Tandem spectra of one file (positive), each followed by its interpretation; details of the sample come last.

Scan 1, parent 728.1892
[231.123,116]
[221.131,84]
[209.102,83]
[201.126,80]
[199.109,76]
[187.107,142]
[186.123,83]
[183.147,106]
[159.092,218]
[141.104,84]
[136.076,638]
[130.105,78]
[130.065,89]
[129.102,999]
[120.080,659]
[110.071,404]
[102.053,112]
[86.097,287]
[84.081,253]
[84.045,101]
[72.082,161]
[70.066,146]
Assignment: Low-mass fragments fit 130.065 C9H8N+, 86.097 C5H12N+, 84.081 C5H10N+, 84.045 C4H6NO+, 72.082 C4H10N+, 70.066 C4H8N+. Possible markers: 86.097 (leucine or isoleucine immonium), 84.081 (lysine or pipecolate immonium). Retention 4.4 min.

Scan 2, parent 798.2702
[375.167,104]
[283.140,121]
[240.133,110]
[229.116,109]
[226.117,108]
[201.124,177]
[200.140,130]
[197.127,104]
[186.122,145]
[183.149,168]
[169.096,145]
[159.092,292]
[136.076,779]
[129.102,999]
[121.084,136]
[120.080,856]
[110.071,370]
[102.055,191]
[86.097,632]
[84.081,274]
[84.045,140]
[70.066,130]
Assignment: Low-mass fragments fit 102.055 C4H8NO2+, 86.097 C5H12N+, 84.081 C5H10N+, 84.045 C4H6NO+, 70.066 C4H8N+. Possible markers: 86.097 (leucine or isoleucine immonium), 84.081 (lysine or pipecolate immonium). Retention 4.4 min.

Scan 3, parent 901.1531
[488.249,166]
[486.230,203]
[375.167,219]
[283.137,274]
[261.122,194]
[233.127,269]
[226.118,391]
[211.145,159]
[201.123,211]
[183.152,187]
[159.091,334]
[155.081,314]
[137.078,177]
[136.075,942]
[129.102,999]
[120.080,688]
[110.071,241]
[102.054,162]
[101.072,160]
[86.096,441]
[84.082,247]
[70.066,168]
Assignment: Low-mass fragments fit 102.054 C4H8NO2+, 101.072 C4H9N2O+, 86.096 C5H12N+, 84.082 C5H10N+. Possible markers: 86.096 (leucine or isoleucine immonium), 84.082 (lysine or pipecolate immonium). Retention 4.4 min.

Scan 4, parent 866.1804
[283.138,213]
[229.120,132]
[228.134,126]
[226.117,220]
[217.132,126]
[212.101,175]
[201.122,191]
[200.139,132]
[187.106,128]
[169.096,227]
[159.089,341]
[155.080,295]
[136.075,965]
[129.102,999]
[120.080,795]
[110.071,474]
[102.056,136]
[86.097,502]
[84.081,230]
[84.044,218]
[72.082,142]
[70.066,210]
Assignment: Low-mass fragments fit 102.056 C4H8NO2+, 86.097 C5H12N+, 84.081 C5H10N+, 84.044 C4H6NO+, 70.066 C4H8N+. Possible markers: 86.097 (leucine or isoleucine immonium), 84.081 (lysine or pipecolate immonium), 84.044 (glutamate or glutamine fragment). Retention 4.5 min.

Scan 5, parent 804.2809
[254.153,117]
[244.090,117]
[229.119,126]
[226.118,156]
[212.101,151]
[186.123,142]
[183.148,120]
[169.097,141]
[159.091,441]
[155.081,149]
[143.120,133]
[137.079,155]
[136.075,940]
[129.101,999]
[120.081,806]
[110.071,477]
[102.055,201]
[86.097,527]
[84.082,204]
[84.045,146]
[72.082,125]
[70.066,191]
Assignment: Low-mass fragments fit 102.055 C4H8NO2+, 86.097 C5H12N+. Possible markers: 86.097 (leucine or isoleucine immonium). Retention 4.5 min.

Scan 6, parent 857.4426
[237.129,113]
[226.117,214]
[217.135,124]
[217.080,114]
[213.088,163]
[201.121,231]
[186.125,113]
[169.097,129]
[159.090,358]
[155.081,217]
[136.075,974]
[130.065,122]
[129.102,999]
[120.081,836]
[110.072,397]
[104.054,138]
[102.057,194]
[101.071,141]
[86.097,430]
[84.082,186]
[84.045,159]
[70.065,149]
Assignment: Low-mass fragments fit 130.065 C9H8N+, 101.071 C4H9N2O+, 84.045 C4H6NO+, 70.065 C4H8N+. Possible markers: 84.045 (glutamate or glutamine fragment). Retention 4.5 min.

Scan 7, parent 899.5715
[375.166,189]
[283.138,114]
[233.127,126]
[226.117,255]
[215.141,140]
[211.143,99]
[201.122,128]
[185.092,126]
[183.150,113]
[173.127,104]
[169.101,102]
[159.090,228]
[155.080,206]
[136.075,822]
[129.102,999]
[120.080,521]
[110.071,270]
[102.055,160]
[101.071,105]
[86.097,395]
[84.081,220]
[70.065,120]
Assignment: Low-mass fragments fit 169.101 C13H13+, 110.071 C5H8N3+, 102.055 C4H8NO2+, 101.071 C4H9N2O+, 84.081 C5H10N+, 70.065 C4H8N+. Possible markers: 110.071 (histidine immonium), 84.081 (lysine or pipecolate immonium). Retention 4.5 min.

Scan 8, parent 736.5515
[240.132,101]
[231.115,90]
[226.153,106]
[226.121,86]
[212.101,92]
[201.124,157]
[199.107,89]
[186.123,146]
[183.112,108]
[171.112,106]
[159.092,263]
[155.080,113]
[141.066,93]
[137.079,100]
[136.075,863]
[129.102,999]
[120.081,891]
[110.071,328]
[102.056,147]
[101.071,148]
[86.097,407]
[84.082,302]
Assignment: Low-mass fragments fit 102.056 C4H8NO2+, 101.071 C4H9N2O+, 86.097 C5H12N+. Possible markers: 86.097 (leucine or isoleucine immonium). Retention 4.5 min.

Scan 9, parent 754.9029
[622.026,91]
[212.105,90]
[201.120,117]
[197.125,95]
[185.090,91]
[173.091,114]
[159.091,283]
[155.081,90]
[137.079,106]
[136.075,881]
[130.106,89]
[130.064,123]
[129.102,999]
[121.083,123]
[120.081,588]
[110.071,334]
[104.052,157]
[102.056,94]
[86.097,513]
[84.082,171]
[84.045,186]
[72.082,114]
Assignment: Low-mass fragments fit 173.091 C7H13N2O3+, 102.056 C4H8NO2+, 86.097 C5H12N+, 84.045 C4H6NO+. Possible markers: 86.097 (leucine or isoleucine immonium), 84.045 (glutamate or glutamine fragment). Retention 4.5 min.

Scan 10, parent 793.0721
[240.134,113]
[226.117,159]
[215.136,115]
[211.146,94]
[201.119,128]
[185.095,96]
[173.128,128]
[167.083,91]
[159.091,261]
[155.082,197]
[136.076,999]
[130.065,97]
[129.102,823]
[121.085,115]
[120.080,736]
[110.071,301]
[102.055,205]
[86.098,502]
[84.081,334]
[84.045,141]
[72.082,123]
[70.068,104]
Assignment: Low-mass fragments fit 130.065 C9H8N+, 102.055 C4H8NO2+, 84.081 C5H10N+, 84.045 C4H6NO+. Possible markers: 84.081 (lysine or pipecolate immonium). Retention 4.5 min.

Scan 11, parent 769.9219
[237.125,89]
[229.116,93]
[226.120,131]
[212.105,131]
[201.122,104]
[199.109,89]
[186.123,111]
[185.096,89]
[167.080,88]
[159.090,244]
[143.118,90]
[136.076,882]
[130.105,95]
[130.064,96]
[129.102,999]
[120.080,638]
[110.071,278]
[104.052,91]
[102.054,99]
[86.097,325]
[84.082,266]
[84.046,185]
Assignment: Low-mass fragments fit 102.054 C4H8NO2+, 86.097 C5H12N+. Possible markers: 86.097 (leucine or isoleucine immonium). Retention 4.5 min.

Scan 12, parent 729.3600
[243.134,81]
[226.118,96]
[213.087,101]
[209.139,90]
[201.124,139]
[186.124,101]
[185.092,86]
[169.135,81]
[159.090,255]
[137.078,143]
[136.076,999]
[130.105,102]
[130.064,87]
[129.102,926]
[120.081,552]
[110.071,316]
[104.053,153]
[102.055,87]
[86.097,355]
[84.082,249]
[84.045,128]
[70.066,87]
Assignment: Low-mass fragments fit 130.064 C9H8N+, 102.055 C4H8NO2+, 86.097 C5H12N+, 84.082 C5H10N+, 84.045 C4H6NO+. Possible markers: 86.097 (leucine or isoleucine immonium), 84.082 (lysine or pipecolate immonium). Retention 4.5 min.

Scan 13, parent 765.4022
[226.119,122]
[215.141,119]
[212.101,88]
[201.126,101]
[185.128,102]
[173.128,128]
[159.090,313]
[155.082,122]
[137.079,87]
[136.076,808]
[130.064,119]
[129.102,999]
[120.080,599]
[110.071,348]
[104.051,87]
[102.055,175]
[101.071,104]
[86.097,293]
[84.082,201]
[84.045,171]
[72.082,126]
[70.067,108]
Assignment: Low-mass fragments fit 102.055 C4H8NO2+, 101.071 C4H9N2O+, 86.097 C5H12N+, 84.045 C4H6NO+. Possible markers: 86.097 (leucine or isoleucine immonium), 84.045 (glutamate or glutamine fragment). Retention 4.5 min.

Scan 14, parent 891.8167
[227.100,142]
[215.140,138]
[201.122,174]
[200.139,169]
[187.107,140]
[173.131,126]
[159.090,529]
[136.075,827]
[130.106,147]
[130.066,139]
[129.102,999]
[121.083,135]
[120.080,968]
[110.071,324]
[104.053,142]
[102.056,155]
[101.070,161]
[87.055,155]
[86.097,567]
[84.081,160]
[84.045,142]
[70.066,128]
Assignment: Low-mass fragments fit 130.066 C9H8N+, 110.071 C5H8N3+, 102.056 C4H8NO2+, 101.070 C4H9N2O+, 87.055 C3H7N2O+, 86.097 C5H12N+, 84.081 C5H10N+, 84.045 C4H6NO+, 70.066 C4H8N+. Possible markers: 110.071 (histidine immonium), 86.097 (leucine or isoleucine immonium), 84.081 (lysine or pipecolate immonium). Retention 4.5 min.

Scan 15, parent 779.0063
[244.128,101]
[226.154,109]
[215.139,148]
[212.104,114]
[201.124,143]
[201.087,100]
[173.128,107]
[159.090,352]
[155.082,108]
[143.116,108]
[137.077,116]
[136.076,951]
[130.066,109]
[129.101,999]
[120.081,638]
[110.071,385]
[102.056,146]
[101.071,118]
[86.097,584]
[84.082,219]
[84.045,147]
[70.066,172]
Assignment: Low-mass fragments fit 130.066 C9H8N+, 101.071 C4H9N2O+, 86.097 C5H12N+, 84.082 C5H10N+. Possible markers: 86.097 (leucine or isoleucine immonium), 84.082 (lysine or pipecolate immonium). Retention 4.5 min.

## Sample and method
Source: Homo sapiens
Mass spectrometer: impact
Study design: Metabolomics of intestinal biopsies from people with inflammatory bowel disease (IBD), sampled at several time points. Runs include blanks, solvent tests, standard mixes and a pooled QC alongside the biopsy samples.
Run details: clinical group: inflammatory bowel disease; material: intestinal biopsy
